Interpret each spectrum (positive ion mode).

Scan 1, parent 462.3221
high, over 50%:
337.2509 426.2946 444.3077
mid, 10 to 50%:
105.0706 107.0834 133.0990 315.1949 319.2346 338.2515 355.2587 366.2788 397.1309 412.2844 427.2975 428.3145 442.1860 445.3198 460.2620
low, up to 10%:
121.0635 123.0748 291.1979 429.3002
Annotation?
Composition C27H44NO5+; not identified further. Retention 1183 s.

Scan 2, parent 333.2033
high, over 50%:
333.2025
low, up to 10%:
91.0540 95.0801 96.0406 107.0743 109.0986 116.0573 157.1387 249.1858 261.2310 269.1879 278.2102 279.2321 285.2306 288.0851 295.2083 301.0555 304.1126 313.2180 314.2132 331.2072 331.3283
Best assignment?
By mass alone: 91.0540 C7H7+. Retention 1180 s.

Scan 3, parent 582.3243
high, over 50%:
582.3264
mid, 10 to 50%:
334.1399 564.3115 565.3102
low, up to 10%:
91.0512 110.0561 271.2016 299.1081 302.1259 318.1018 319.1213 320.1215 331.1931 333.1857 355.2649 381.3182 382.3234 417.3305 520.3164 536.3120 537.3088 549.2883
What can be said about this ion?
Precursor loses H2O to 564.3115. Retention 1140 s.

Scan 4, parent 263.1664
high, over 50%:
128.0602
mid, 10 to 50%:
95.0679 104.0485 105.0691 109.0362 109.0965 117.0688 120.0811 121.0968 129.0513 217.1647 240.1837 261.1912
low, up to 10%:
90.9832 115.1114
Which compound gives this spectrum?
No annotation. Retention 1194 s.

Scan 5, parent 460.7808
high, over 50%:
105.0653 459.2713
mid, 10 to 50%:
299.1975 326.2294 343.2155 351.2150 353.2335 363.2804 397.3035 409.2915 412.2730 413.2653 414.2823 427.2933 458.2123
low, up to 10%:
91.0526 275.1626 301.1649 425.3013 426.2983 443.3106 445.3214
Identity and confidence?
By mass alone: 105.0653 C3H9N2O2+. Retention 1174 s.

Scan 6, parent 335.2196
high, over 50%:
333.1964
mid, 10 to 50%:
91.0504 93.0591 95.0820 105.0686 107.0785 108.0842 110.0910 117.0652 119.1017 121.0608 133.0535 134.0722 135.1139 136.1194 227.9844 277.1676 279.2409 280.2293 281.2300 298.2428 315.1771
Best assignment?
By mass alone: 117.0652 C4H9N2O2+, 105.0686 C8H9+. Retention 1188 s.

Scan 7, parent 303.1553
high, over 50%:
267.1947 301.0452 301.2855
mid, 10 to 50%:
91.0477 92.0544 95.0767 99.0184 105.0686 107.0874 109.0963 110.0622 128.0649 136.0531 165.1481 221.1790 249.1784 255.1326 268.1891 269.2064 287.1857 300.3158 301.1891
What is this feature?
By mass alone: 105.0686 C8H9+, 99.0184 C3H3N2O2+. Retention 1195 s.

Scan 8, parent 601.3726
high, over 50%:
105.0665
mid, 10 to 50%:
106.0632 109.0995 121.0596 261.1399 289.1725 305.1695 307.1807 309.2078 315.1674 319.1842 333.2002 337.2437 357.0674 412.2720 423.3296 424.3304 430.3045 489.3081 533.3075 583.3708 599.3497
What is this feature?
Precursor loses C5H8 to 533.3075. Retention 1165 s.

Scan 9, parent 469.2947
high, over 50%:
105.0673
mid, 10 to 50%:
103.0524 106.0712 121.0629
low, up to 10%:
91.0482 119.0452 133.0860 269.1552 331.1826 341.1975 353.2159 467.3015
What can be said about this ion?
Tentative composition C27H42NaO5+. This ion alone may not settle the call. Retention 1171 s.

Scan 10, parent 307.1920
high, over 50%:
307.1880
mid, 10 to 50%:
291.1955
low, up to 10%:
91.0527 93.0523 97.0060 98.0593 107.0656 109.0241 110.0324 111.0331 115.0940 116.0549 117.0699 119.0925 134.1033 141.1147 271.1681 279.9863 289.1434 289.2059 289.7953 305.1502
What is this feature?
Precursor loses 2 H2O to 271.1681. By mass alone: 117.0699 C9H9+. Retention 1150 s.

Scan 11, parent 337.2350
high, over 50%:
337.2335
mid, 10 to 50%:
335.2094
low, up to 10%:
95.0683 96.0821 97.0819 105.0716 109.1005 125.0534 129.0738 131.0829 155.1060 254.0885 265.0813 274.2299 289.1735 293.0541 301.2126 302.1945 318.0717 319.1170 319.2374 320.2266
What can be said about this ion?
Precursor loses 2 H2O to 301.2126. By mass alone: 155.1060 C9H15O2+, 109.1005 C8H13+. Retention 1174 s.

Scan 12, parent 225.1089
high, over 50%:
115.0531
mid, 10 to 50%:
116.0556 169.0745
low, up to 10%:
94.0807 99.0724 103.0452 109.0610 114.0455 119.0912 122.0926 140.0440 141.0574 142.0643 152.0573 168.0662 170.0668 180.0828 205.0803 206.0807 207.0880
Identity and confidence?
By mass alone: 142.0643 C10H8N+, 140.0440 C5H6N3O2+. Retention 1149 s.

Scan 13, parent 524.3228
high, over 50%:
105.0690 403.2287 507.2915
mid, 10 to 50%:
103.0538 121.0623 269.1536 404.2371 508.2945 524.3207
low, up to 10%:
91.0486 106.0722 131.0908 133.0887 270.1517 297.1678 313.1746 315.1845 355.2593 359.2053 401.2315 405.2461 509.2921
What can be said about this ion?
Precursor loses NH3 to 507.2915. By mass alone: 105.0690 C8H9+, 103.0538 C8H7+. Retention 1182 s.

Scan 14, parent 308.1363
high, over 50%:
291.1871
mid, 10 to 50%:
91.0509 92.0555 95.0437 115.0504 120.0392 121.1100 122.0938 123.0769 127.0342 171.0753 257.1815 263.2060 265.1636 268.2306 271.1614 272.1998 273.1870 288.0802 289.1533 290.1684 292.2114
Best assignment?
By mass alone: 171.0753 C7H11N2O3+. Retention 1139 s.

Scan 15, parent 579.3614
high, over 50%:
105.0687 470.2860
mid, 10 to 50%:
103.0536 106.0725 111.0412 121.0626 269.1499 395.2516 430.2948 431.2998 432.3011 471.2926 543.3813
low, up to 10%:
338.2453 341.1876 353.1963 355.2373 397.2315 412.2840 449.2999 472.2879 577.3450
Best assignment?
Precursor loses HCl to 543.3813. By mass alone: 105.0687 C8H9+, 103.0536 C8H7+. Retention 1164 s.

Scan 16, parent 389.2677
high, over 50%:
325.2530 353.2454 [C24H33O2+ (2 H2O lost)] 371.2570 [C24H35O3+ (H2O lost)]
mid, 10 to 50%:
105.0689 [C8H9+] 119.0847 [C9H11+] 326.2533 335.2361 [C24H31O+ (3 H2O lost)] 354.2516 372.2629
low, up to 10%:
91.0490 95.0824 107.0861 109.1007 [C8H13+] 131.0834 145.1006 307.2384 308.2439 317.2260 [C24H29+ (H8O4 lost)] 327.2581 336.2338 373.2619 389.2644 [precursor]
Best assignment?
Tentative composition C24H37O4+. This ion alone may not settle the call. Retention 1145 s.

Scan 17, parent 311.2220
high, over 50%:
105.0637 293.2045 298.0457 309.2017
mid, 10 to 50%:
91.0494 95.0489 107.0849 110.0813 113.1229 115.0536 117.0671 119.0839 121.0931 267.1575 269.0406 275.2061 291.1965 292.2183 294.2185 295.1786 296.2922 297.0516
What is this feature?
Tentative composition C18H31O4+. Some main peaks are unassigned, so the spectrum may be mixed. Retention 1143 s.

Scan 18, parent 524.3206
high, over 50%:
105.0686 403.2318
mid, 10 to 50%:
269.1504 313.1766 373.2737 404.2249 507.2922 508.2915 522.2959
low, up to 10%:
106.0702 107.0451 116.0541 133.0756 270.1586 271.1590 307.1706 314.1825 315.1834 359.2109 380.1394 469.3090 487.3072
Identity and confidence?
Precursor loses NH3 to 507.2922. By mass alone: 133.0756 C8H9N2+, 105.0686 C8H9+. Retention 1161 s.

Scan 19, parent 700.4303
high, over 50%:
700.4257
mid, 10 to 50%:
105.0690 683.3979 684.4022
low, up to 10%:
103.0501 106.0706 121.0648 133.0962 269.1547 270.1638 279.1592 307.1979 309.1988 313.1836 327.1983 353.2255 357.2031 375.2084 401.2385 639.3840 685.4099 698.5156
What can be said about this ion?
Precursor loses NH3 to 683.3979. By mass alone: 105.0690 C8H9+. Retention 1157 s.

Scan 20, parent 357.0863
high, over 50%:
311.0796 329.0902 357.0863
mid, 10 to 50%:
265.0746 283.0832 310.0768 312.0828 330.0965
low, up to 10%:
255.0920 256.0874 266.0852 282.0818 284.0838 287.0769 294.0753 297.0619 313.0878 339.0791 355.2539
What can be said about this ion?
Precursor loses CO to 329.0902, CH2O2 to 311.0796, C2H2O3 to 283.0832. Retention 1163 s.

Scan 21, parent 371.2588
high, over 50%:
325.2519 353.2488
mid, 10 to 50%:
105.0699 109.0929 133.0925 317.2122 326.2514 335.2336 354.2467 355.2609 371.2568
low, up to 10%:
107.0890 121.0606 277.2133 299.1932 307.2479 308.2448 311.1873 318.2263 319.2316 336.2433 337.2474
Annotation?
Composition C24H35O3+; not identified further. Retention 1146 s.

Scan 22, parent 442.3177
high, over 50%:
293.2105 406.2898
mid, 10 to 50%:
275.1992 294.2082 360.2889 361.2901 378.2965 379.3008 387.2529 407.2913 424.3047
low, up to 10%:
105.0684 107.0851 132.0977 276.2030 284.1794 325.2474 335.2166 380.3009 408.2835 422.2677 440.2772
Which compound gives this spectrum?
Tentative composition C24H44NO6+. Some main peaks are unassigned, so the spectrum may be mixed. Retention 1139 s.

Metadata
Organism: Microbacteriaceae
Mass spectrometer: micrOTOF-Q II
Run details: material: bacterial culture extract; method: C18 reverse phase, ESI positive, micrOTOF-Q II; extract: ethyl acetate; insecticidal activity class: C; medium: A1 liquid medium; setting: marine, Antarctica
Title: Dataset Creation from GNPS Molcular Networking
